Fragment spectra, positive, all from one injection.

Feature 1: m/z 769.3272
451.106 (100);
769.327 (92);
407.115 (83);
405.100 (60);
449.091 (34);
452.109 (21);
725.337 (15);
389.104 (13);
406.105 (11);
408.116 (10);
433.093 (9);
726.339 (7);
453.106 (7) (C13H25O17+);
245.064 (5) (C10H13O7+)
Assignment: Likely formula C35H54O17 ([M+Na]+, ion C35H54NaO17+). (p = 0.83). tR 5.0 min.

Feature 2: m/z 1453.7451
429.264 (100) (C19H41O10+);
430.265 (35);
411.251 (35);
283.208 (30);
447.273 (29) (C26H39O6+);
111.044 (18) (C6H7O2+);
281.189 (18) (C20H25O+);
253.195 (16) (C19H25+);
575.323 (16);
159.115 (13) (C12H15+);
431.273 (13);
149.129 (13);
175.149 (12);
199.147 (12) (C15H19+)
Assignment: Best ion formula, uncertain: C71H114NaO29+. Another ion of the same compound would help confirm this. (p = 0.50). tR 5.6 min.

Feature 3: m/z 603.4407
109.099 (100) (C8H13+);
145.100 (52) (C11H13+);
159.117 (52) (C12H15+);
119.085 (51) (C9H11+);
181.121 (46) (C11H17O2+);
133.099 (44) (C10H13+);
175.147 (44) (C13H19+);
157.101 (36) (C12H13+);
107.085 (34) (C8H11+);
135.115 (34) (C10H15+);
137.095 (32) (C9H13O+);
209.130 (32) (C16H17+);
197.132 (32) (C15H17+);
197.077 (32) (C10H13O4+)
Assignment: Best ion formula, uncertain: C40H59O4+. Class: Prenol lipids. (p = 0.89). tR 8.7 min.

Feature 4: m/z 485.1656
177.054 (100) (C10H9O3+);
145.026 (21) (C9H5O2+);
178.057 (13);
209.081 (7);
123.039 (6);
179.065 (5);
149.057 (4) (C9H9O2+);
243.102 (4);
197.077 (4);
137.058 (4);
157.016 (4);
145.051 (4);
237.108 (3);
210.078 (3)
Assignment: Ion formula C22H29O12+; adduct and structure open. A better scan would help confirm this. (p = 0.91). tR 5.2 min.

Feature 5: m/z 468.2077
468.207 (100) (C19H34NO12+ (precursor));
84.080 (65) (C5H10N+);
450.197 (30) (C19H32NO11+);
144.101 (26) (C7H14NO2+);
451.203 (9);
306.156 (7);
288.142 (5) (C13H22NO6+);
209.080 (4);
145.105 (4);
432.187 (3) (C19H30NO10+);
85.084 (3);
270.131 (3) (C13H20NO5+);
123.038 (3);
223.089 (3)
Assignment: Best ion formula, uncertain: C19H34NO12+. (p = 0.60). tR 5.3 min.

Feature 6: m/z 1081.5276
177.054 (100) (C10H9O3+);
305.102 (28);
323.112 (15) (C16H19O7+);
178.057 (13);
485.164 (10);
287.092 (8);
243.101 (7) (C15H15O3+);
306.106 (5);
231.063 (3);
324.112 (3);
145.029 (3);
129.052 (2);
137.057 (2)
Assignment: Likely formula C52H82O22 ([M+Na]+, ion C52H82NaO22+). Another ion of the same compound would help confirm this. (p = 0.74). tR 5.2 min.

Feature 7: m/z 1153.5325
231.048 (100) (C9H11O7+);
249.059 (92) (C9H13O8+);
145.049 (66) (C6H9O4+);
293.123 (65) (C12H21O8+);
127.038 (60) (C6H7O3+);
271.241 (48) (C20H31+);
359.097 (45) (C15H19O10+);
147.064 (40) (C6H11O4+);
395.116 (37) (C15H23O12+);
111.042 (35) (C6H7O2+);
105.017 (35) (C3H5O4+);
213.038 (30) (C9H9O6+);
377.107 (30) (C15H21O11+);
129.053 (30) (C6H9O3+)
Assignment: Best ion formula, uncertain: C53H85O27+. Class: Prenol lipids. (p = 0.88). tR 5.1 min.

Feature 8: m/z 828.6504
687.630 (100) (C42H88O4P+);
688.633 (45);
123.040 (19);
184.072 (18);
137.055 (10);
209.077 (9);
689.634 (9);
197.078 (7) (C10H13O4+);
306.278 (7) (C20H36NO+);
181.083 (6);
179.067 (6) (C10H11O3+);
263.239 (5);
337.267 (5) (C21H37O3+);
223.091 (4)
Assignment: Best ion formula, uncertain: C47H91NO8P+. A better scan would help confirm this. (p = 0.72). tR 8.3 min.

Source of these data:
Source given for the study: food metagenome
Acquired on: maXis
Preparation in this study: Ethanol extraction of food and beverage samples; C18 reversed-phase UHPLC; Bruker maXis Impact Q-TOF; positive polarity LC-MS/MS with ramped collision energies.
Extract: ethanol
Material: food and beverage
Method: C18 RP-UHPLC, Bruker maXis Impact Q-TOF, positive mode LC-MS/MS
Study: Global Foodomics dataset 3500
